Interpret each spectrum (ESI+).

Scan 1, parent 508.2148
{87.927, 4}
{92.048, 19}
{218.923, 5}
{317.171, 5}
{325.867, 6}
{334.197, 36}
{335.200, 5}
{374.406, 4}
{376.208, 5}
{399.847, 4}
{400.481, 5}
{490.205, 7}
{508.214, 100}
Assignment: Tentative composition C20H34N3O12+. A better scan would help confirm this. tR 4.1 min.

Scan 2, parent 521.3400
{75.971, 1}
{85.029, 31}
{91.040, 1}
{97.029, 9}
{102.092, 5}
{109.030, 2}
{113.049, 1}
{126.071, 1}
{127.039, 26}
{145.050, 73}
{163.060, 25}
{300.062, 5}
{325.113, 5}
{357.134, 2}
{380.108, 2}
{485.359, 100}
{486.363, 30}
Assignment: Low-mass fragments fit 102.092 C5H12NO+, 97.029 C5H5O2+, 85.029 C4H5O2+. tR 3.5 min.

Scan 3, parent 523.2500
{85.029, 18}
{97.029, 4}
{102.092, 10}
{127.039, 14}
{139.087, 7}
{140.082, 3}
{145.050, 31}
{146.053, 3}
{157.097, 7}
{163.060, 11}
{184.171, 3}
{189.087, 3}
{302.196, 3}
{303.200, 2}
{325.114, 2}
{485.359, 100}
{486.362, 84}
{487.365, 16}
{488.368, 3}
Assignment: Low-mass fragments fit 102.092 C5H12NO+, 85.029 C4H5O2+. tR 3.2 min.

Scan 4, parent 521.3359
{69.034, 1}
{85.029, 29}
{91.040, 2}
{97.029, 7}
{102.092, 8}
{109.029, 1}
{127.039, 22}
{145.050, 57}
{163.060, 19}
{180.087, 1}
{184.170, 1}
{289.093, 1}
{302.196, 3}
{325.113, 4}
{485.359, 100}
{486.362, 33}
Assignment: Low-mass fragments fit 102.092 C5H12NO+, 97.029 C5H5O2+, 85.029 C4H5O2+. tR 3.1 min.

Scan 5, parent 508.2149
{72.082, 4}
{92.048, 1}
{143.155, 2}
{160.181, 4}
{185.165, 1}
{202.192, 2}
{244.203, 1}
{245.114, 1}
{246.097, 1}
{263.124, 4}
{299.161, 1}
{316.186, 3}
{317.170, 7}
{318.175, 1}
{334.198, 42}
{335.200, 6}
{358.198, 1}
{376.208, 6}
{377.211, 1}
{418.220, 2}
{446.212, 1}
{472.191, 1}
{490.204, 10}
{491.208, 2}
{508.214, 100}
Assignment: Main product ions: 490.204 C20H32N3O11+, 376.208 C16H30N3O7+, 334.198 C14H28N3O6+, 160.181 C8H22N3+. C20H34N3O12+; most likely C20H33N3O12 as [M+H]+. No structure assigned. (p = 0.71). tR 4.7 min.
Candidates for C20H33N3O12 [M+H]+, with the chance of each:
  O=C(O)CC(O)(CC(=O)NCCCCNCCCCNC(=O)CC(O)(CC(=O)O)C(=O)O)C(=O)O (in silico) 0.15
  other 0.85

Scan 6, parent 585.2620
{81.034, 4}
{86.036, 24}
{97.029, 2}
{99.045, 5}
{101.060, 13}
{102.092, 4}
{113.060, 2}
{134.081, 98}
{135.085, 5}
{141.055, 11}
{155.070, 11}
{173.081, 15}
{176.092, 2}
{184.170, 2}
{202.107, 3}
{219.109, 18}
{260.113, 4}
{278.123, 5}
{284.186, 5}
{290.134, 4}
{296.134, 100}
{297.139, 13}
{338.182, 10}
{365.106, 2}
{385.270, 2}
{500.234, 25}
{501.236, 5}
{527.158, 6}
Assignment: Ranked ion formulas (unconfirmed): C22H41N4O14+ (94% of fragment height). Low-mass fragments fit 134.081 C5H12NO3+, 101.060 C5H9O2+, 99.045 C5H7O2+. tR 3.1 min.

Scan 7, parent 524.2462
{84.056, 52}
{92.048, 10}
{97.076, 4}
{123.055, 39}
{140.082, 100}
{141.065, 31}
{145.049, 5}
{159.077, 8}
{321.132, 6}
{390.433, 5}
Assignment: Low-mass fragments fit 159.077 C6H11N2O3+, 140.082 C6H10N3O+. tR 4.5 min.

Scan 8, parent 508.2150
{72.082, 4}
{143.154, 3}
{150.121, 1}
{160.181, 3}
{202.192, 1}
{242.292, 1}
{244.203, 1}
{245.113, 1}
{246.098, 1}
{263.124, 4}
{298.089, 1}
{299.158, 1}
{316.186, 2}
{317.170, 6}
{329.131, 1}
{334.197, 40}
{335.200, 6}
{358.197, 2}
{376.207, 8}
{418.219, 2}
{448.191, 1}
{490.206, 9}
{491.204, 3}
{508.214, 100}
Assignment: Fragment formulas: 490.206 C20H32N3O11+, 334.197 C14H28N3O6+, 263.124 C10H19N2O6+, 72.082 C4H10N+. C20H34N3O12+; most likely C20H33N3O12 as [M+H]+. No structure assigned. (p = 0.71). tR 4.4 min.
Candidates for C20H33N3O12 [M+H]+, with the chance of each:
  O=C(O)CC(O)(CC(=O)NCCCCNCCCCNC(=O)CC(O)(CC(=O)O)C(=O)O)C(=O)O (in silico) 0.15
  other 0.85

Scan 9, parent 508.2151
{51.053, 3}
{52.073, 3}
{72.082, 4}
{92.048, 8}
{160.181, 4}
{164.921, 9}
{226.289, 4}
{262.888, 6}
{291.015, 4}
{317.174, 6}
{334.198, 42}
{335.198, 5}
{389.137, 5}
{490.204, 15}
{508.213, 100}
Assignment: Ranked ion formulas (unconfirmed): C20H34N3O12+ (65% of fragment height). Low-mass fragments fit 160.181 C8H22N3+, 72.082 C4H10N+. tR 3.3 min.

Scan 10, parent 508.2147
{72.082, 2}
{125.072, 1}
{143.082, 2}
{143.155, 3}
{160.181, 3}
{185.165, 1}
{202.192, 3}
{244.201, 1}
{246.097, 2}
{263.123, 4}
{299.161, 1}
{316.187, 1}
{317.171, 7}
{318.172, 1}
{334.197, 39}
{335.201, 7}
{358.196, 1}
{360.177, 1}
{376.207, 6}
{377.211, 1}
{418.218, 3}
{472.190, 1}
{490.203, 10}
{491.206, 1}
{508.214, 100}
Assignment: Assigned ions: 334.197 C14H28N3O6+, 202.192 C10H24N3O+, 160.181 C8H22N3+, 143.155 C8H19N2+, 143.082 C6H11N2O2+, 72.082 C4H10N+. C20H34N3O12+; most likely C20H33N3O12 as [M+H]+. No structure assigned. (p = 0.71). tR 4.8 min.
Candidates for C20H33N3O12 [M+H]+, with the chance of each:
  O=C(O)CC(O)(CC(=O)NCCCCNCCCCNC(=O)CC(O)(CC(=O)O)C(=O)O)C(=O)O (in silico) 0.15
  other 0.85

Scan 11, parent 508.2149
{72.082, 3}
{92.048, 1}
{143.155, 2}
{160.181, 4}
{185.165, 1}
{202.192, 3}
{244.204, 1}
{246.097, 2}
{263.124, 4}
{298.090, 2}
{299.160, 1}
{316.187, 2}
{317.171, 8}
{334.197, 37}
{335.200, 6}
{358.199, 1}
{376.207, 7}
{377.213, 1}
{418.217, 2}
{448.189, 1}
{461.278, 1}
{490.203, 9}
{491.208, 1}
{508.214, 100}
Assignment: Peaks explained: 490.203 C20H32N3O11+, 334.197 C14H28N3O6+, 317.171 C14H25N2O6+, 202.192 C10H24N3O+, 160.181 C8H22N3+, 72.082 C4H10N+. C20H34N3O12+; most likely C20H33N3O12 as [M+H]+. No structure assigned. (p = 0.72). tR 4.5 min.
Candidates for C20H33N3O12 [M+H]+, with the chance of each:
  O=C(O)CC(O)(CC(=O)NCCCCNCCCCNC(=O)CC(O)(CC(=O)O)C(=O)O)C(=O)O (in silico) 0.15
  other 0.85

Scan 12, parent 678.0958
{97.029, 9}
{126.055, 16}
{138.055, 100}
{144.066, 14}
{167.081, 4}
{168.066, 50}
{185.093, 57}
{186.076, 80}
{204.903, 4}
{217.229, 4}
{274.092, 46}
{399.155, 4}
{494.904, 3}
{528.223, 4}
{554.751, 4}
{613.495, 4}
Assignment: Fragments: 186.076 C8H12NO4+, 185.093 C8H13N2O3+, 168.066 C8H10NO3+, 144.066 C6H10NO3+, 138.055 C7H8NO2+, 126.055 C6H8NO2+. Tentatively UDP-N-acetyl-3-(1-carboxyvinyl)-glucosamine, C=C(OC1C(O)C(CO)OC(OP(=O)(O)OP(=O)(O)OCC2OC(n3ccc(=O)[nH]c3=O)C(O)C2O)C1NC(C)=O)C(=O)O or a related isomer (C20H29N3O19P2, [M+H]+). (p = 0.50). tR 4.1 min.
Candidates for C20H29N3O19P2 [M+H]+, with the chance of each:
  UDP-N-acetyl-3-(1-carboxyvinyl)-glucosamine, C=C(OC1C(O)C(CO)OC(OP(=O)(O)OP(=O)(O)OCC2OC(n3ccc(=O)[nH]c3=O)C(O)C2O)C1NC(C)=O)C(=O)O 0.28
  other 0.72

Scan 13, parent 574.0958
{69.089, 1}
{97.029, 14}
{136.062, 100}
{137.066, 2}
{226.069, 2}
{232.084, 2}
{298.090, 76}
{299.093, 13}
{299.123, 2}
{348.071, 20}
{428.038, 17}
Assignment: C16H26N5O14P2+; most likely C16H25N5O14P2 as [M+H]+. No structure assigned. Class: Purine nucleotides. A better scan would help confirm this. (p = 0.91). tR 4.0 min.
Candidates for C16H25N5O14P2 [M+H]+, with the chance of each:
  CC1OC(OP(=O)(O)OP(=O)(O)OCC2OC(n3cnc4c(N)ncnc43)C(O)C2O)C(O)C(O)C1O 0.15
  CC(OP(=O)(OCC1OC(n2cnc3c(N)ncnc32)C(O)C1O)OP(=O)(O)O)C(O)C(O)C(O)C=O 0.03
  other 0.82

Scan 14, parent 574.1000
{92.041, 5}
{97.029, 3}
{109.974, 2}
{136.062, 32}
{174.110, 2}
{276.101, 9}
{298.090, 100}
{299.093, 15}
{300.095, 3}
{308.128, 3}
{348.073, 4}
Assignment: Ranked ion formulas (unconfirmed): C16H29N3NaO14S2+ (96% of fragment height). tR 4.1 min.

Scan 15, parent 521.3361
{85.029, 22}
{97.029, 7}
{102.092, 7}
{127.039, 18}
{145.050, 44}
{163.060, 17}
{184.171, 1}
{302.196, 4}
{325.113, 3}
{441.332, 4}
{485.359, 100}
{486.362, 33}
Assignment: Low-mass fragments fit 102.092 C5H12NO+, 97.029 C5H5O2+, 85.029 C4H5O2+. tR 3.2 min.

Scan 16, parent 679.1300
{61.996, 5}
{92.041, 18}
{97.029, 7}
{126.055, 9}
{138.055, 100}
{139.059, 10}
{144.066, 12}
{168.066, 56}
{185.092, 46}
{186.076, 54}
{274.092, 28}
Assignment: Low-mass fragments fit 144.066 C6H10NO3+, 97.029 C5H5O2+. tR 4.2 min.

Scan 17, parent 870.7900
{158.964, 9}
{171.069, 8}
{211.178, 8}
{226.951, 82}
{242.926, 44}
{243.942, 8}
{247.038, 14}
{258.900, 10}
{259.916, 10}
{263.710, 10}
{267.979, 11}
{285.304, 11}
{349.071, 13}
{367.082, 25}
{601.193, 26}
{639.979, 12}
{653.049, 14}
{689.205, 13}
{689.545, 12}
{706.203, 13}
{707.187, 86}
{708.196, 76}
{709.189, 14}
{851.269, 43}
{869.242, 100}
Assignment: Reads as salt cluster ion (C12O12F18Na5K2+). A better scan would help confirm this. (p = 0.79). tR 2.7 min.

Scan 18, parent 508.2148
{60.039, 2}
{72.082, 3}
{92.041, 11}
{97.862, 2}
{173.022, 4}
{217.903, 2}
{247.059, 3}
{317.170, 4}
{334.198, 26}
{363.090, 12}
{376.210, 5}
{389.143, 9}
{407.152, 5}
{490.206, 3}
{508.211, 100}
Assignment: Mass differences fit H2O to 490.206. Low-mass fragments fit 72.082 C4H10N+. tR 3.2 min.

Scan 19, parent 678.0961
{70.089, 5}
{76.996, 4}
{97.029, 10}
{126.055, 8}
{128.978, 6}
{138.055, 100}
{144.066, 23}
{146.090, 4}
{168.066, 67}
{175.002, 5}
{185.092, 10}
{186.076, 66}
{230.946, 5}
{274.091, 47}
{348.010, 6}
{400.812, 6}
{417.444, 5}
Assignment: Fragment formulas: 186.076 C8H12NO4+, 168.066 C8H10NO3+, 144.066 C6H10NO3+, 138.055 C7H8NO2+. Tentatively UDP-N-acetyl-3-(1-carboxyvinyl)-glucosamine, C=C(OC1C(O)C(CO)OC(OP(=O)(O)OP(=O)(O)OCC2OC(n3ccc(=O)[nH]c3=O)C(O)C2O)C1NC(C)=O)C(=O)O or a related isomer (C20H29N3O19P2, [M+H]+). (p = 0.50). tR 4.2 min.
Candidates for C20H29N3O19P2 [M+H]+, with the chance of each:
  UDP-N-acetyl-3-(1-carboxyvinyl)-glucosamine, C=C(OC1C(O)C(CO)OC(OP(=O)(O)OP(=O)(O)OCC2OC(n3ccc(=O)[nH]c3=O)C(O)C2O)C1NC(C)=O)C(=O)O 0.28
  other 0.72

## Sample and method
Organism or sample type: Nostoc punctiforme
MS platform: Q Exactive
Preparation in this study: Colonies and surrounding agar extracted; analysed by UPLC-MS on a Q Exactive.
This injection: strain: ATCC 29133 (PCC 73102); genotype: wild type; extract: colony and surrounding agar
Dataset: Nostoc punctiforme ATCC 29133
Repository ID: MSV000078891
